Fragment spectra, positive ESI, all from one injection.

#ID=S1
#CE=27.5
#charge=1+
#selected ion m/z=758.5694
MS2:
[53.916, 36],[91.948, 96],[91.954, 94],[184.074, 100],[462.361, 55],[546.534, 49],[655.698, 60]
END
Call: C42H81NO8P+; most likely C42H80NO8P as [M+H]+. No structure assigned. Much of the strong signal is not assigned to this ion. The spectrum may be mixed. RT 2068 s.

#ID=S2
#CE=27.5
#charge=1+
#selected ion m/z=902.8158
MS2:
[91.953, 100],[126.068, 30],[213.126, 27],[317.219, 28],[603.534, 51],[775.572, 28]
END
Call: Best ion formula, uncertain: C57H108NO6+. Likely class: Glycerolipids. Estimated probability 0.82. RT 2151 s.

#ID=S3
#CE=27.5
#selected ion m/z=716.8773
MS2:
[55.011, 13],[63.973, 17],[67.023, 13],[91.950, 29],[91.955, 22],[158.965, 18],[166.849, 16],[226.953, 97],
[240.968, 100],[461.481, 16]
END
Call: Likely salt cluster ion: C11H12O20Na11+. Estimated probability 0.66. RT 2206 s.

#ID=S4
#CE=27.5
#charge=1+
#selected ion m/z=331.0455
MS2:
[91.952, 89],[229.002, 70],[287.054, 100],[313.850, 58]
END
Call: Best ion formula, uncertain: C16H11O8+. A better scan would help confirm this. Much of the strong signal is not assigned to this ion. RT 2211 s.

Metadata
Sample origin: Mus musculus
Acquired on: Thermo Q Exactive Orbitrap
Study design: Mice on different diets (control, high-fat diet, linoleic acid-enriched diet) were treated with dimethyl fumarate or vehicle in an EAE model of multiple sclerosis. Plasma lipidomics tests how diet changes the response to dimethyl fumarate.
Material: blood plasma
Treatment: vehicle
Medium: control diet
Sample: chromatography: Reversed phase; Thermo Acclaim C30 (150 x 2.1mm,3um); sample source: Plasma
Project: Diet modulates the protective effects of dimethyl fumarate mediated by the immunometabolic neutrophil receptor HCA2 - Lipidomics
